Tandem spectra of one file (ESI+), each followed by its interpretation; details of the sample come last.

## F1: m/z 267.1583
203.1418 (100) "C14H19O+"
204.1459 (23)
165.0901 (21) "C10H13O2+"
193.0838 (17) "C11H13O3+"
231.1372 (14) "C15H19O2+"
250.1502 (9)
221.1524 (7) "C14H21O2+"
175.1064 (7)
173.0487 (6)
191.1048 (6) "C12H15O2+"
Call: Likely formula C15H22O4 ([M+H]+, ion C15H23O4+). Estimated probability 0.88. RT = 4.4 min

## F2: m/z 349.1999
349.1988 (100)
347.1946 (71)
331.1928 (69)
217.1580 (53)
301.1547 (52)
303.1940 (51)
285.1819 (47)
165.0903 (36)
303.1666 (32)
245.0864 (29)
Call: Likely formula C20H28O5 ([M+H]+, ion C20H29O5+). RT = 4.4 min

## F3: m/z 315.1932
251.1775 (100) "C19H23+"
209.1306 (65) "C16H17+"
297.1831 (59) "C20H25O2+"
298.1906 (34)
315.1920 (28) "C20H27O3+ (precursor)"
167.0823 (25)
269.1894 (22) "C19H25O+"
173.1327 (18) "C13H17+"
193.0994 (17)
210.1322 (15)
Call: Likely formula C20H26O3 ([M+H]+, ion C20H27O3+). Estimated probability 0.81. RT = 4.3 min

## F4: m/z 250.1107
250.1109 (100) "C11H16N5S+ (precursor)"
182.0481 (38) "C6H8N5S+"
203.1433 (11)
134.0455 (6) "C5H4N5+"
194.0488 (6) "C7H8N5S+"
204.1453 (3)
183.0553 (3)
231.1367 (3)
165.0235 (3) "C6H5N4S+"
153.1260 (2)
Call: [M+H]+ of C11H15N5S; best candidate, uncertain: N-(3-methylbut-2-enyl)-2-methylsulfanyl-7H-purin-6-amine, CSc1nc(NCC=C(C)C)c2[nH]cnc2n1. A better scan would help confirm this. Estimated probability 0.54. RT = 4.4 min.
Possible structures for C11H15N5S [M+H]+ (probability): N-(3-methylbut-2-enyl)-2-methylsulfanyl-7H-purin-6-amine, CSc1nc(NCC=C(C)C)c2[nH]cnc2n1 (54%) | none of these (46%)

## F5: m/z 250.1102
250.1100 (100) "C11H16N5S+ (precursor)"
182.0479 (55) "C6H8N5S+"
203.1420 (21)
134.0457 (7) "C5H4N5+"
231.1361 (7)
183.0512 (6)
194.0461 (6)
232.1440 (5)
204.1446 (3)
Call: [M+H]+ of C11H15N5S; best candidate, uncertain: N-(3-methylbut-2-enyl)-2-methylsulfanyl-7H-purin-6-amine, CSc1nc(NCC=C(C)C)c2[nH]cnc2n1. Estimated probability 0.58. RT = 4.4 min.
Possible structures for C11H15N5S [M+H]+ (probability): N-(3-methylbut-2-enyl)-2-methylsulfanyl-7H-purin-6-amine, CSc1nc(NCC=C(C)C)c2[nH]cnc2n1 (58%) | none of these (42%)

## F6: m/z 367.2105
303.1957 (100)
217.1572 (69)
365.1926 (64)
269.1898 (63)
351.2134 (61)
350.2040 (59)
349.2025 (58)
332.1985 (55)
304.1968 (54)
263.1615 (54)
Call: Likely formula C20H30O6 ([M+H]+, ion C20H31O6+). RT = 4.4 min

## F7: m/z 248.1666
231.1398 (100) "C12H23O2S+"
248.1673 (55) "C12H26NO2S+ (precursor)"
203.1410 (29)
182.0485 (24)
135.1167 (19) "C10H15+"
153.1255 (18) "C10H17O+"
93.0672 (13)
186.0777 (10)
84.0827 (10)
163.1086 (10)
Call: Tentative composition C12H26NO2S+. A better scan would help confirm this. Estimated probability 0.79. RT = 4.4 min

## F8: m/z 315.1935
251.1781 (100) "C19H23+"
209.1304 (78) "C16H17+"
297.1862 (67) "C20H25O2+"
300.1944 (53)
315.1926 (39) "C20H27O3+ (precursor)"
269.1492 (36)
197.1304 (33) "C15H17+"
184.1316 (30)
199.1449 (27)
167.0892 (27)
Call: Likely formula C20H26O3 ([M+H]+, ion C20H27O3+). Estimated probability 0.72. RT = 4.4 min

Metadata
Sample origin: Mus musculus
Mass spectrometer: maXis
Sample: extract: ethanol-water (9:1); health: FVB, NASH driven HCC; method: reverse phase C18, ESI positive, maXis Impact HD; antibiotics: none; treatment: high-fat diet; material: feces; time: 5 months; strain: FVB
Project: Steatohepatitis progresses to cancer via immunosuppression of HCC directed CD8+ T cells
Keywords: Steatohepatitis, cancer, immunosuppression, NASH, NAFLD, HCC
